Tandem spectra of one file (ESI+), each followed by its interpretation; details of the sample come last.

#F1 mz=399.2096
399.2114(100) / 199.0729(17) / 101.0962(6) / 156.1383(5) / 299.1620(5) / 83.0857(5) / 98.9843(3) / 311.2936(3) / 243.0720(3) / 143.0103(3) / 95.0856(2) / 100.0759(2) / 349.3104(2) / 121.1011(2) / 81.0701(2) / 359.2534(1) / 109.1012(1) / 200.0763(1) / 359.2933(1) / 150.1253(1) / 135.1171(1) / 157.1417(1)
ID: Low-mass fragments fit 156.1383 C9H18NO+, 121.1011 C9H13+, 109.1012 C8H13+, 101.0962 C6H13O+, 100.0759 C5H10NO+, 95.0856 C7H11+, 83.0857 C6H11+, 81.0701 C6H9+. Eluted at 11.2 min.

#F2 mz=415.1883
116.0529(100) = C5H10NS+ / 172.1156(93) = C9H18NS+ / 415.1881(64) = precursor / 173.1190(10) / 119.0856(8) = C9H11+ / 117.0567(5) / 300.1417(4) = C13H27NNaOS2+ / 375.2878(4)
ID: Ion C18H36N2NaOS3+, likely [M+Na]+ of C18H36N2OS3; structure open. This ion alone may not settle the call. Eluted at 11.4 min.

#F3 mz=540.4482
89.0598(100) / 133.0860(54) / 85.1013(16) = C6H13+ / 177.1123(15) / 256.2641(10) = C16H34NO+ / 523.4196(9) = C28H59O8+ (loss of NH3) / 327.2015(7) = C14H31O8+ / 311.2945(7) / 252.8765(6) / 87.0443(6) = C4H7O2+ / 117.0913(5) = C6H13O2+ / 320.8637(5) / 371.1642(5) / 200.9524(5) / 184.8890(5) / 284.2944(5) = C18H38NO+ / 134.0895(3) / 447.3465(3) / 90.0631(3)
ID: [M+NH4]+ of C28H58O8; a weak lead is CCCCCCCCCCCCCCOCCOCCOCCOCCOCCOCCOCCO or something close to it. Likely class: Organooxygen compounds. Eluted at 11.3 min.
Ranked candidates for C28H58O8 [M+NH4]+: CCCCCCCCCCCCCCOCCOCCOCCOCCOCCOCCOCCO: 0.51 | other: 0.49

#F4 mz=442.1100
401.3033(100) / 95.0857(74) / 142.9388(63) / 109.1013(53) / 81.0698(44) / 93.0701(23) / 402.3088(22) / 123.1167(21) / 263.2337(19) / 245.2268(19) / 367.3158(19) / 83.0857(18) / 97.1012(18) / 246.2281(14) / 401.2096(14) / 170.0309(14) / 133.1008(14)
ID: Low-mass fragments fit 133.1008 C10H13+, 123.1167 C9H15+, 109.1013 C8H13+, 97.1012 C7H13+, 95.0857 C7H11+, 93.0701 C7H9+, 83.0857 C6H11+, 81.0698 C6H9+. Eluted at 11.3 min.

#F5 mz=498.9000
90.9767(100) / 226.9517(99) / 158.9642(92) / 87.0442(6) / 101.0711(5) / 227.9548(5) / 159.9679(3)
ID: Probably not a sample metabolite as such: salt cluster ion, C7H3O10F6Na6+. Eluted at 11.3 min.

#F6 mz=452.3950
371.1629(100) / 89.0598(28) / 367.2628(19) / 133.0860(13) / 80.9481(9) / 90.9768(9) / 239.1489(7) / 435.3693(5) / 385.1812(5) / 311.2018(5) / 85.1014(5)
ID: Low-mass fragments fit 133.0860 C6H13O3+, 89.0598 C4H9O2+. Eluted at 11.4 min.

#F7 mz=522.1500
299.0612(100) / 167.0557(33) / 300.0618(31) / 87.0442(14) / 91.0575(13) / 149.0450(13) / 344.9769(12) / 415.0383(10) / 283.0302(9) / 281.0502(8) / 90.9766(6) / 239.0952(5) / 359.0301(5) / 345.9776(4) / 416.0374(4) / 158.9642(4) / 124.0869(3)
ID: Reads as siloxane background ion. Eluted at 11.3 min.

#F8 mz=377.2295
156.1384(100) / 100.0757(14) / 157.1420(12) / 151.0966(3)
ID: Low-mass fragments fit 156.1384 C9H18NO+, 100.0757 C5H10NO+. Eluted at 11.2 min.

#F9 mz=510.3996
89.0598(100) = C4H9O2+ / 133.0859(67) = C6H13O3+ / 283.1746(46) = C12H27O7+ / 85.1013(27) = C6H13+ / 177.1120(22) = C8H17O4+ / 87.0442(16) = C4H7O2+ / 465.3794(16) = C25H53O7+ (loss of CH3NO) / 510.4015(9) = precursor / 284.1783(8) / 195.1231(6) = C8H19O5+ / 343.2235(6) / 205.1064(5) = C9H17O5+ / 447.3425(5) / 134.0897(5) / 90.0632(5) / 239.1492(5) = C10H23O6+ / 466.3807(4) / 99.1168(4) / 311.1699(3)
ID: Ion C26H56NO8+, likely [M+NH4]+ of C26H52O8; structure open. Eluted at 11.1 min.

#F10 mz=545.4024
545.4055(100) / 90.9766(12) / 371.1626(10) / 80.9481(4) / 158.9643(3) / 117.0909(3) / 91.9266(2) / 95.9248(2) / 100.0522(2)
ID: The ion is C28H58NaO8+. This ion alone may not settle the call. Eluted at 11.3 min.

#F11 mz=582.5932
282.2780(100) = C18H36NO+ / 281.2947(37) = C18H37N2+ / 299.3050(26) = C18H39N2O+ / 283.2821(22) / 537.5356(20) = C34H69N2O2+ (loss of C2H7N) / 538.5389(10) / 226.9517(9) / 300.3082(7) / 158.9643(6) / 90.9767(5) / 243.9414(3) / 107.9668(3)
ID: [M+NH4]+ of C36H72N2O2; probably N-[2-(hexadecanoylamino)ethyl]octadecanamide, CCCCCCCCCCCCCCCCCC(=O)NCCNC(=O)CCCCCCCCCCCCCCC or a near isomer. Eluted at 11.5 min.
Ranked candidates for C36H72N2O2 [M+NH4]+: N-[2-(hexadecanoylamino)ethyl]octadecanamide, CCCCCCCCCCCCCCCCCC(=O)NCCNC(=O)CCCCCCCCCCCCCCC: 0.72 | other: 0.28

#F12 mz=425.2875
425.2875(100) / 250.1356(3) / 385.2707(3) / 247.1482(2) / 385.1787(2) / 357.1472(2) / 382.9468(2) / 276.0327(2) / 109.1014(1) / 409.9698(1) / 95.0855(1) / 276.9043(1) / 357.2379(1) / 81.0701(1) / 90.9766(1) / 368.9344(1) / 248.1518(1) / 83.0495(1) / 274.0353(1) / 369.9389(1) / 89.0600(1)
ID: Ion formula probably C22H42NaO6+. Eluted at 11.1 min.

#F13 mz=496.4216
89.0598(100) / 133.0860(62) / 85.1013(17) = C6H13+ / 177.1121(17) / 283.1753(15) = C12H27O7+ / 371.1631(15) / 479.3936(13) = C26H55O7+ (loss of NH3) / 107.9669(9) / 480.3993(8) / 447.3462(5) / 134.0891(5) / 285.2781(5) / 90.0632(5) / 97.1013(4) = C7H13+
ID: [M+NH4]+ of C26H54O7; a weak lead is 3,6,9,12,15,18-Hexaoxadotriacontan-1-ol, CCCCCCCCCCCCCCOCCOCCOCCOCCOCCOCCO or something close to it. Likely class: Organooxygen compounds. Eluted at 11.3 min.
Ranked candidates for C26H54O7 [M+NH4]+: 3,6,9,12,15,18-Hexaoxadotriacontan-1-ol, CCCCCCCCCCCCCCOCCOCCOCCOCCOCCOCCO: 0.58 | other: 0.42

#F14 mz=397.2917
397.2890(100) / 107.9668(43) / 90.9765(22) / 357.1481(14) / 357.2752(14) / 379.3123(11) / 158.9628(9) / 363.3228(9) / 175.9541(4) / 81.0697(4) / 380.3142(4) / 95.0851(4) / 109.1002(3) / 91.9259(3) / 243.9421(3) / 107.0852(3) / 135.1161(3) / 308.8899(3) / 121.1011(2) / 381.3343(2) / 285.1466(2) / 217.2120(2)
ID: Low-mass fragments fit 135.1161 C10H15+, 121.1011 C9H13+, 107.0852 C8H11+, 95.0851 C7H11+, 81.0697 C6H9+. Eluted at 11.5 min.

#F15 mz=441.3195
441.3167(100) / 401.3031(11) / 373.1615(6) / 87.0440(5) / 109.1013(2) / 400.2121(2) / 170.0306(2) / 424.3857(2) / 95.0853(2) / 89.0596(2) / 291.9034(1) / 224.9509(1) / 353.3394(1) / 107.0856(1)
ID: Low-mass fragments fit 109.1013 C8H13+, 107.0856 C8H11+, 95.0853 C7H11+, 89.0596 C4H9O2+, 87.0440 C4H7O2+. Eluted at 11.5 min.

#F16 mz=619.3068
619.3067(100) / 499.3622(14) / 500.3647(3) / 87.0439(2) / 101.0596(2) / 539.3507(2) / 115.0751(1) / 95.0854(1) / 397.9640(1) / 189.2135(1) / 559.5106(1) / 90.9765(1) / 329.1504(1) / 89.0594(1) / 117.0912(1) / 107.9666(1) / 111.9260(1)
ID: Mass differences fit SO3 to 539.3507. Low-mass fragments fit 117.0912 C6H13O2+, 95.0854 C7H11+, 89.0594 C4H9O2+, 87.0439 C4H7O2+. Eluted at 11.4 min.

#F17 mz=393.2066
172.1156(100) = C9H18NS+ / 116.0529(72) = C5H10NS+ / 204.0877(22) = C9H18NS2+ / 173.1189(12) / 117.0565(5) / 90.9767(4) / 89.0420(4) / 205.0914(3)
ID: Ion C18H37N2OS3+, likely [M+H]+ of C18H36N2OS3; structure open. Eluted at 11.4 min.
Ranked candidates for C18H36N2OS3 [M+H]+: CCCCN(CCCC)C(=O)SSC(=S)N(CCCC)CCCC (in silico): 0.10 | CCCCN(CCCC)C(=S)S(=O)C(=S)N(CCCC)CCCC (in silico): 0.05 | other: 0.85

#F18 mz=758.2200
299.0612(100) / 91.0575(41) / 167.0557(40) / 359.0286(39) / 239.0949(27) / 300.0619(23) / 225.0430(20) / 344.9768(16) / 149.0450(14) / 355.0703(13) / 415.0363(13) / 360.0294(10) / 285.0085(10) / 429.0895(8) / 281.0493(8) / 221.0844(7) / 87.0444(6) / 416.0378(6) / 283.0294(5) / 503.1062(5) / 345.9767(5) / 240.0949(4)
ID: Reads as siloxane background ion. Eluted at 11.3 min.

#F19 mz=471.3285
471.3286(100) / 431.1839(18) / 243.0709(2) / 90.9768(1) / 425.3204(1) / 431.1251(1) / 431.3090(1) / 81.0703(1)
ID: The ion is C24H48NaO7+. This ion alone may not settle the call. Eluted at 11.2 min.

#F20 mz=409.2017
156.1385(100) = C9H18NO+ / 100.0757(12) = C5H10NO+ / 157.1419(10) / 409.2051(4) = precursor
ID: Ion formula probably C18H37N2O2S3+. A better scan would help confirm this. Eluted at 11.2 min.
Ranked candidates for C18H36N2O2S3 [M+H]+: CCCCN(CCCC)C(=S)OSOC(=S)N(CCCC)CCCC (in silico): 0.10 | other: 0.90

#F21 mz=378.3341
156.1385(100) = C9H18NO+ / 378.3345(72) = precursor / 157.1420(47) / 100.0758(16) = C5H10NO+ / 151.0966(14) / 89.0599(10) / 107.9669(9) / 90.9768(8) / 85.1013(8) = C6H13+ / 179.0915(8) / 158.9643(5) / 101.0791(4)
ID: Ion C22H45NNaO2+, likely [M+Na]+ of C22H45NO2; structure open. This ion alone may not settle the call. Eluted at 11.2 min.

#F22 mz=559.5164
559.5170(100) = precursor / 101.0710(12) = C4H9N2O+ / 90.9766(1) / 219.1747(1) = C15H23O+ / 82.9450(1)
ID: [M+Na]+ of C34H68N2O2; a weak lead is N-[2-(hexadecanoylamino)ethyl]hexadecanamide, CCCCCCCCCCCCCCCC(=O)NCCNC(=O)CCCCCCCCCCCCCCC or something close to it. This ion alone may not settle the call. Eluted at 11.3 min.

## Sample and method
Instrument: Q Exactive
This injection: method: positive mode; run type: blank
Title: Marine DOM Hawaii K-Bay Survey
Keywords: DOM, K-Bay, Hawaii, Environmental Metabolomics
